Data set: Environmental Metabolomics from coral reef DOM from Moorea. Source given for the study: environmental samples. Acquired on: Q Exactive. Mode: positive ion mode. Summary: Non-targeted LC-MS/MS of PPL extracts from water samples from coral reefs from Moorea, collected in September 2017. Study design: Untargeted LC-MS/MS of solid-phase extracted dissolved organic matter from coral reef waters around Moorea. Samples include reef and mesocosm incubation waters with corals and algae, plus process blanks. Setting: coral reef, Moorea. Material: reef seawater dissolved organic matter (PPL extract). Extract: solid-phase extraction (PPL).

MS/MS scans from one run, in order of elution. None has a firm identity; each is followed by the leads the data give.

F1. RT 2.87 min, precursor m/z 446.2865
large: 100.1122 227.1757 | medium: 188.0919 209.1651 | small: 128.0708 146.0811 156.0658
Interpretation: Small ions: 156.0658 C7H10NO3+, 100.1122 C6H14N+.

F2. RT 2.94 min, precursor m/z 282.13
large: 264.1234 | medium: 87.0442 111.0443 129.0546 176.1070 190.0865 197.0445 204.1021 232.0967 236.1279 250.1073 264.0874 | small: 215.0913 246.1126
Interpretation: Small ions: 129.0546 C6H9O3+, 111.0443 C6H7O2+, 87.0442 C4H7O2+.

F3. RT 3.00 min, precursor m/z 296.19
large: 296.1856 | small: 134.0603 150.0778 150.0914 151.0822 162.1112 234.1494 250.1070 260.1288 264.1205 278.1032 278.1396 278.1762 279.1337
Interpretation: Reads as calcium adduct ion (CaC15H30NO2+). Confidence 0.51.

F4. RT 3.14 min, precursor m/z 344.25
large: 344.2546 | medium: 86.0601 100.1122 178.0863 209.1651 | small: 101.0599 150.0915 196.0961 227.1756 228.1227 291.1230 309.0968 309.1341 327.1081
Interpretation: Small ions: 101.0599 C5H9O2+, 100.1122 C6H14N+, 86.0601 C4H8NO+.

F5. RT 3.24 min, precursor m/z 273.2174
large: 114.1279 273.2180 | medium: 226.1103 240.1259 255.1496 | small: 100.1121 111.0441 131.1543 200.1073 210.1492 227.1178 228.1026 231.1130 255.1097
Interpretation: Small ions: 131.1543 C7H19N2+, 114.1279 C7H16N+, 100.1121 C6H14N+.

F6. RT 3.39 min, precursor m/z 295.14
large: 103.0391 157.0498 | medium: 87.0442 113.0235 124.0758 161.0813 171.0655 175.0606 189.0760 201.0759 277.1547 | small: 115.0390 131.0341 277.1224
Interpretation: Small ions: 161.0813 C7H13O4+, 131.0341 C5H7O4+, 124.0758 C7H10NO+, 115.0390 C5H7O3+, 103.0391 C4H7O3+, 87.0442 C4H7O2+.

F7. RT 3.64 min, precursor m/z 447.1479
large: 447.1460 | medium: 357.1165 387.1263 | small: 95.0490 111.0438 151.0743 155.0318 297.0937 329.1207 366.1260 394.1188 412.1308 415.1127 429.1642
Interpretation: Small ions: 111.0438 C6H7O2+, 95.0490 C6H7O+.

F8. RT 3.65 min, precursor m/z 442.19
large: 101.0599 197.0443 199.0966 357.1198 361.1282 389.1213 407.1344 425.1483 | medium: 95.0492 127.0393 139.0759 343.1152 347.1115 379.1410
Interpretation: Small ions: 139.0759 C8H11O2+, 127.0393 C6H7O3+, 101.0599 C5H9O2+, 95.0492 C6H7O+.

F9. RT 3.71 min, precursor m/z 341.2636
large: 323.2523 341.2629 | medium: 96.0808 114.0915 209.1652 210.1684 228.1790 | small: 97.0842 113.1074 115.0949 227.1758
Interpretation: Ion formula probably C18H34N3O3+. The selected precursor is its M+1 isotope peak.

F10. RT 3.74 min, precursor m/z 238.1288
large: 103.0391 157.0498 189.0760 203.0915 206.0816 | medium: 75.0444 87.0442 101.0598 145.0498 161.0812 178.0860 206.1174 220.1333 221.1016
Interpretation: Small ions: 161.0812 C7H13O4+, 103.0391 C4H7O3+, 101.0598 C5H9O2+, 87.0442 C4H7O2+, 75.0444 C3H7O2+.

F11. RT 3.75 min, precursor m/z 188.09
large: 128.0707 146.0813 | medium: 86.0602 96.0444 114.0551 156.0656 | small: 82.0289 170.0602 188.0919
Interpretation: Small ions: 156.0656 C7H10NO3+, 146.0813 C6H12NO3+, 128.0707 C6H10NO2+, 114.0551 C5H8NO2+, 96.0444 C5H6NO+, 86.0602 C4H8NO+.

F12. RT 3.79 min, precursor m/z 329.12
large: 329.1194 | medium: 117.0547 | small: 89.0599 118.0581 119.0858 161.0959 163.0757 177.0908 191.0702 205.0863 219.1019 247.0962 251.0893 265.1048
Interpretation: Small ions: 119.0858 C9H11+, 117.0547 C5H9O3+, 89.0599 C4H9O2+.

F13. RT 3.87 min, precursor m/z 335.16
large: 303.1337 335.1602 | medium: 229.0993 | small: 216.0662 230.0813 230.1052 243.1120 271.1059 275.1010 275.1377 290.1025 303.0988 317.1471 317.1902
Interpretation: Unknown.

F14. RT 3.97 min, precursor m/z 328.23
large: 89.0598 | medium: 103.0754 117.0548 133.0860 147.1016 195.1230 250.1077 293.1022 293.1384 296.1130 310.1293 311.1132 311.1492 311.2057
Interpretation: Small ions: 117.0548 C5H9O3+, 103.0754 C5H11O2+, 89.0598 C4H9O2+.

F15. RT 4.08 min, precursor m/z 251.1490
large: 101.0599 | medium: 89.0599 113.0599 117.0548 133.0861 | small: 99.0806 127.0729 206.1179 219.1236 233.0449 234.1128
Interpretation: Small ions: 133.0861 C6H13O3+, 117.0548 C5H9O3+, 101.0599 C5H9O2+, 89.0599 C4H9O2+.

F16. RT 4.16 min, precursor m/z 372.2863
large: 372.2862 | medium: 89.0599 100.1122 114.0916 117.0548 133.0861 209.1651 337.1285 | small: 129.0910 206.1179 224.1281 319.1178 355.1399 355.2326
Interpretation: Small ions: 133.0861 C6H13O3+, 129.0910 C7H13O2+, 117.0548 C5H9O3+, 114.0916 C6H12NO+, 100.1122 C6H14N+, 89.0599 C4H9O2+.

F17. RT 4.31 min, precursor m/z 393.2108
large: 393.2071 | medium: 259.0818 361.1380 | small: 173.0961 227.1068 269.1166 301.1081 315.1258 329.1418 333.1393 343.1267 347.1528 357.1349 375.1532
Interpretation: No annotation.

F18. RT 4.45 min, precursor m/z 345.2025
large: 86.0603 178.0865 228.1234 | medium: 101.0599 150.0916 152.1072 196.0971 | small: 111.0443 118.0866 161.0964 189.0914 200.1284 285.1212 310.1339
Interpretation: Small ions: 152.1072 C9H14NO+, 150.0916 C9H12NO+, 118.0866 C5H12NO2+, 111.0443 C6H7O2+, 101.0599 C5H9O2+, 86.0603 C4H8NO+.

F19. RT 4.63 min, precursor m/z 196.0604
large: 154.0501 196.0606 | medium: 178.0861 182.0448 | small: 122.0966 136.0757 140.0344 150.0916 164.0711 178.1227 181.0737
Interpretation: Small ions: 154.0501 C7H8NO3+, 140.0344 C6H6NO3+, 136.0757 C8H10NO+.

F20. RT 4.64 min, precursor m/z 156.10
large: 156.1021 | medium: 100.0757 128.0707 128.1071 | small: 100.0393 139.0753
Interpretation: Small ions: 128.1071 C7H14NO+, 128.0707 C6H10NO2+, 100.0757 C5H10NO+, 100.0393 C4H6NO2+.

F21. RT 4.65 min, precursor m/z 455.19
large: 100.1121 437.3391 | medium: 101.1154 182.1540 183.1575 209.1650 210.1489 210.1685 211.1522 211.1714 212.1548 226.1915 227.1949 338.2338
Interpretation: Small ions: 100.1121 C6H14N+.

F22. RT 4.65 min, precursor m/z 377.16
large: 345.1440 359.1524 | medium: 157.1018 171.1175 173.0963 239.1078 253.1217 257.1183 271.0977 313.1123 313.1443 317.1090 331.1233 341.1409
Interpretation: Small ions: 171.1175 C13H15+, 157.1018 C12H13+.

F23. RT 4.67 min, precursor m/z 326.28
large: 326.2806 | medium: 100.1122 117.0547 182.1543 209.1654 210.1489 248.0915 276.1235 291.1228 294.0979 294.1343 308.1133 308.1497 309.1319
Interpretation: Small ions: 117.0547 C5H9O3+, 100.1122 C6H14N+.

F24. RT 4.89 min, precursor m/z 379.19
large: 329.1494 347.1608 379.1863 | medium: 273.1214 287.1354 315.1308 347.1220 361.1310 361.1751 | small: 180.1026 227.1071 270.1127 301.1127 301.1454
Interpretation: No confident match or formula.

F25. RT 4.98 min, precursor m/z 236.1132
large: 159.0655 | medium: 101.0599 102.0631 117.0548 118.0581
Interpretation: Small ions: 159.0655 C7H11O4+, 117.0548 C5H9O3+, 101.0599 C5H9O2+.

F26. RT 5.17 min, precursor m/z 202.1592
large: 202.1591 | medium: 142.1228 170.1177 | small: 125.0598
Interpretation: No confident match or formula.

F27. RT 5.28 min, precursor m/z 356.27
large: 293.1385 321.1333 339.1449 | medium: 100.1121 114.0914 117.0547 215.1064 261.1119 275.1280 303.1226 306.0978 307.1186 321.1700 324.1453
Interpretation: Small ions: 117.0547 C5H9O3+, 114.0914 C6H12NO+, 100.1121 C6H14N+.

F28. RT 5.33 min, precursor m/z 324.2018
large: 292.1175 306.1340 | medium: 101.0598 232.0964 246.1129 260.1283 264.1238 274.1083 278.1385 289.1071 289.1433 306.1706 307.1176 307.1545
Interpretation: Small ions: 101.0598 C5H9O2+.

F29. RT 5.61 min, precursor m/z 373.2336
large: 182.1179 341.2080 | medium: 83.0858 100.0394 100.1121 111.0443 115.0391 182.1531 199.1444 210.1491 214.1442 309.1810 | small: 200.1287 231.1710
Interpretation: Small ions: 115.0391 C5H7O3+, 111.0443 C6H7O2+, 100.1121 C6H14N+, 100.0394 C4H6NO2+, 83.0858 C6H11+.
